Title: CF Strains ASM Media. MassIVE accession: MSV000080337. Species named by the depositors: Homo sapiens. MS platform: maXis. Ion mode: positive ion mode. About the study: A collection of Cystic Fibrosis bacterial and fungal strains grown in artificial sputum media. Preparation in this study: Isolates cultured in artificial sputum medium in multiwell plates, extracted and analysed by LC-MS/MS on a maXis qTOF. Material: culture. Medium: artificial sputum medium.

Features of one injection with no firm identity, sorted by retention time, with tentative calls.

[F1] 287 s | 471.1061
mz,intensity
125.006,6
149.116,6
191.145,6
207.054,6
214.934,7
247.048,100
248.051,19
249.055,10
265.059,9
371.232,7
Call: The ion is C26H16N4NaO4+. A better scan would help confirm this. Confidence 0.96.

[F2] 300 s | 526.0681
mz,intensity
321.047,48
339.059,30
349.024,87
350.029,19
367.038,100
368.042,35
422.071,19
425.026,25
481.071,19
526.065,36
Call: Formula candidates: C18H24NO13S2+ 0.08. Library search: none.

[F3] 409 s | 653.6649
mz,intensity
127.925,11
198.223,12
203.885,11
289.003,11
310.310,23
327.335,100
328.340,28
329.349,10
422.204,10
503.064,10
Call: Best ion formula, uncertain: C40H85N4O2+. A better scan would help confirm this. Confidence 0.81.
Peaks: m/z 198.223 C13H28N+; m/z 310.310 C20H40NO+; m/z 327.335 C20H43N2O+

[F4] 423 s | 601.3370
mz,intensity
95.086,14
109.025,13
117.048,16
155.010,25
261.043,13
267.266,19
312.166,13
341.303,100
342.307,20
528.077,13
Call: A weak lead: LPI 18:0, C27H53O12P, [M+H]+. Confidence 0.58.
Peaks: m/z 95.086 C7H11+; m/z 155.010 C3H8O5P+; m/z 267.266 C18H35O+; m/z 341.303 C21H41O3+

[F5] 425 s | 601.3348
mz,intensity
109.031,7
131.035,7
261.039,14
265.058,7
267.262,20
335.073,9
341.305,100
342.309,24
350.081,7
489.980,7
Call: Probably LPI 18:0, C27H53O12P, as [M+H]+. Confidence 0.75.
Peaks: m/z 131.035 C5H7O4+; m/z 335.073 C9H20O11P+; m/z 341.305 C21H41O3+

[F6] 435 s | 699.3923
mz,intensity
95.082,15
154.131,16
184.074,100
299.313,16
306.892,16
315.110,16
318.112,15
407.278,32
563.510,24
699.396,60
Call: No confident formula. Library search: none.

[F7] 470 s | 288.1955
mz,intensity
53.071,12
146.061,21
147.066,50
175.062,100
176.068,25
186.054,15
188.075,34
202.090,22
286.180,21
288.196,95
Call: The ion is C18H26NO2+.

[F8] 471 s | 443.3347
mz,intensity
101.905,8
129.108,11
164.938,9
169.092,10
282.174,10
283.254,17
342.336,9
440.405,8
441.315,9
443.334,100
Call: No confident formula. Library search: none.

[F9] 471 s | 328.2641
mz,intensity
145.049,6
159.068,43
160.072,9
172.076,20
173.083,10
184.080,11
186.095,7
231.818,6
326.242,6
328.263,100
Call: Likely formula C22H33NO ([M+H]+, ion C22H34NO+). Likely class: Quinolines and derivatives. Confidence 0.85.
Peaks: m/z 172.076 C11H10NO+; m/z 328.263 C22H34NO+ precursor
Candidates for C22H33NO [M+H]+, with the chance of each: 0.37 2-Tridecyl-1H-quinolin-4-one, CCCCCCCCCCCCCc1cc(=O)c2ccccc2[nH]1; 0.03 2-dodecyl-1-methylquinolin-4-one, CCCCCCCCCCCCc1cc(=O)c2ccccc2n1C; 0.60 not listed

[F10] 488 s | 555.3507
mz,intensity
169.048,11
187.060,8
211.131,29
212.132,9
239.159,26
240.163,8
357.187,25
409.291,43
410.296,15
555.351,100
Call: [M+Na]+ of C28H52O9; a weak lead is CCCCCCCCCC(CC(=O)O)OC(=O)CC(CCCCCCC)OC1OC(C)C(O)C(O)C1O or something close to it. Likely class: Fatty Acyls. Confidence 0.51.
Peaks: m/z 169.048 C6H10NaO4+; m/z 187.060 C8H11O5+; m/z 211.131 C10H20NaO3+; m/z 357.187 C16H30NaO7+; m/z 409.291 C22H42NaO5+; m/z 555.351 C28H52NaO9+ precursor
Candidates for C28H52O9 [M+Na]+, with the chance of each: 0.40 CCCCCCCCCC(CC(=O)O)OC(=O)CC(CCCCCCC)OC1OC(C)C(O)C(O)C1O; 0.15 CCCCCCCCCC(CC(=O)OC(CCCCCCC)CC(=O)O)OC1OC(C)C(O)C(O)C1O; 0.45 not listed

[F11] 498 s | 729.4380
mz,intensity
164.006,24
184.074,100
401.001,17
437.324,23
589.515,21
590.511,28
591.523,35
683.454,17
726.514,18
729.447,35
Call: No confident formula. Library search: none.

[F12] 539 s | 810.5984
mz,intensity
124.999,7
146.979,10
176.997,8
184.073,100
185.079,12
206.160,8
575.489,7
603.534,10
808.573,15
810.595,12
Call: Likely formula C46H84NO8P ([M+H]+, ion C46H85NO8P+). Likely class: Glycerophospholipids. Confidence 0.94.
Peaks: m/z 124.999 C2H6O4P+; m/z 184.073 C5H15NO4P+; m/z 603.534 C39H71O4+; m/z 810.595 C46H85NO8P+ precursor

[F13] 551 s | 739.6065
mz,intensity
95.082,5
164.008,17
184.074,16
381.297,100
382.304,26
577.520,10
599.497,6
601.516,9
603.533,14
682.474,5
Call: The ion is C42H84NaO8+. A better scan would help confirm this. Confidence 0.92.
Peaks: m/z 577.520 C35H70NaO4+; m/z 601.516 C39H69O4+

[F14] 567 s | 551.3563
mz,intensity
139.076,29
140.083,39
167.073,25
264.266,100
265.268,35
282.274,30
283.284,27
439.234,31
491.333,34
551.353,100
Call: Best ion formula, uncertain: C29H52NaO8+. A better scan would help confirm this. Some main peaks are unassigned, so the spectrum may be mixed.

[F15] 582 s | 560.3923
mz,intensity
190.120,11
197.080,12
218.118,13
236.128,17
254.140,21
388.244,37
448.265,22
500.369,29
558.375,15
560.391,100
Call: Likely formula C31H55NO6 ([M+Na]+, ion C31H55NNaO6+). Confidence 0.80.
Peaks: m/z 190.120 C10H17NNaO+; m/z 218.118 C13H16NO2+; m/z 236.128 C13H18NO3+; m/z 254.140 C13H20NO4+; m/z 388.244 C21H35NNaO4+; m/z 448.265 C23H39NNaO6+; m/z 500.369 C29H51NNaO4+; m/z 560.391 C31H55NNaO6+ precursor

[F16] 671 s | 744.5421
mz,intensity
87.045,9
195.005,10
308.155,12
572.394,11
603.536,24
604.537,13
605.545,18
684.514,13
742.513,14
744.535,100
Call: Small ions: 87.045 C4H7O2+. No confident formula. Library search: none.

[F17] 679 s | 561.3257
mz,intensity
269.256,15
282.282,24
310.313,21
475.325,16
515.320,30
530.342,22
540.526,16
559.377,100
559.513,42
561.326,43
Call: Mass differences fit CH2O2 to 515.320, C3H2O3 to 475.325. No confident formula. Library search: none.

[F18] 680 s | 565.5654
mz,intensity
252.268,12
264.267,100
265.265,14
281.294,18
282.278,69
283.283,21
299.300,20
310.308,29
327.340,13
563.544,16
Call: [M+H]+ of C36H72N2O2; a weak lead is CCCCCCCCCCCCCC=CC(O)C(CN)NC(=O)CCCCCCCCCCCCCCCCC or something close to it. A better scan would help confirm this. Confidence 0.58.
Peaks: m/z 252.268 C17H34N+; m/z 264.267 C18H34N+; m/z 265.265 C17H33N2+; m/z 281.294 C18H37N2+; m/z 282.278 C18H36NO+; m/z 327.340 C20H43N2O+
Candidates for C36H72N2O2 [M+H]+, with the chance of each: 0.58 CCCCCCCCCCCCCC=CC(O)C(CN)NC(=O)CCCCCCCCCCCCCCCCC; 0.42 not listed

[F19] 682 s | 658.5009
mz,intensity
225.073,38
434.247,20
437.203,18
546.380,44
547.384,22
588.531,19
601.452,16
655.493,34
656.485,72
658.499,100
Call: Best ion formula, uncertain: C38H69NNaO6+. Another ion of the same compound would help confirm this.

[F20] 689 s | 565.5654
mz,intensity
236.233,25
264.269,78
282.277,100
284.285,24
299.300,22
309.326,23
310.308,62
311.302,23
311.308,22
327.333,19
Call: [M+H]+ of C36H72N2O2; a weak lead is N-[2-(hexadecanoylamino)ethyl]octadecanamide, CCCCCCCCCCCCCCCCCC(=O)NCCNC(=O)CCCCCCCCCCCCCCC or something close to it. A better scan would help confirm this. Confidence 0.59.
Peaks: m/z 264.269 C18H34N+; m/z 282.277 C18H36NO+; m/z 309.326 C20H41N2+; m/z 310.308 C20H40NO+; m/z 311.308 C19H39N2O+
Candidates for C36H72N2O2 [M+H]+, with the chance of each: 0.59 N-[2-(hexadecanoylamino)ethyl]octadecanamide, CCCCCCCCCCCCCCCCCC(=O)NCCNC(=O)CCCCCCCCCCCCCCC; 0.41 not listed

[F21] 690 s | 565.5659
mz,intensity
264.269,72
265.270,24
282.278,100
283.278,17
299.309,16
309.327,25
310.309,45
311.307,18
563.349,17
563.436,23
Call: [M+H]+ of C36H72N2O2; a weak lead is N-[2-(hexadecanoylamino)ethyl]octadecanamide, CCCCCCCCCCCCCCCCCC(=O)NCCNC(=O)CCCCCCCCCCCCCCC or something close to it. A better scan would help confirm this. Confidence 0.60.
Peaks: m/z 264.269 C18H34N+; m/z 282.278 C18H36NO+; m/z 309.327 C20H41N2+; m/z 310.309 C20H40NO+; m/z 311.307 C19H39N2O+
Candidates for C36H72N2O2 [M+H]+, with the chance of each: 0.60 N-[2-(hexadecanoylamino)ethyl]octadecanamide, CCCCCCCCCCCCCCCCCC(=O)NCCNC(=O)CCCCCCCCCCCCCCC; 0.40 not listed

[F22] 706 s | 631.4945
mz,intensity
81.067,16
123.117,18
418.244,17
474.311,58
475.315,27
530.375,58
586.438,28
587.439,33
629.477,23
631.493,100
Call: Mass differences fit C2H7N to 586.438. Small ions: 123.117 C9H15+. No confident formula. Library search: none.

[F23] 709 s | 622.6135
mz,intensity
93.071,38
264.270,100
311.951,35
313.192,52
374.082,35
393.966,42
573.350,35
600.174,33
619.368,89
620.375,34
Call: Best ion formula, uncertain: C40H80NO3+.

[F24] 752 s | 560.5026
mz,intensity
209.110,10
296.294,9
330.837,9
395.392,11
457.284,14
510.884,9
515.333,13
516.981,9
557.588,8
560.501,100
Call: Best ion formula, uncertain: C34H67NNaO3+. Another ion of the same compound would help confirm this.

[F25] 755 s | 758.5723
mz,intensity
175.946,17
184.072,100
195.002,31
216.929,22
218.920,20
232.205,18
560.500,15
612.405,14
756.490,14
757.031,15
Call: Likely formula C42H80NO8P ([M+H]+, ion C42H81NO8P+). Likely class: Glycerophospholipids. Confidence 0.75.
Peaks: m/z 184.072 C5H15NO4P+; m/z 232.205 C16H26N+
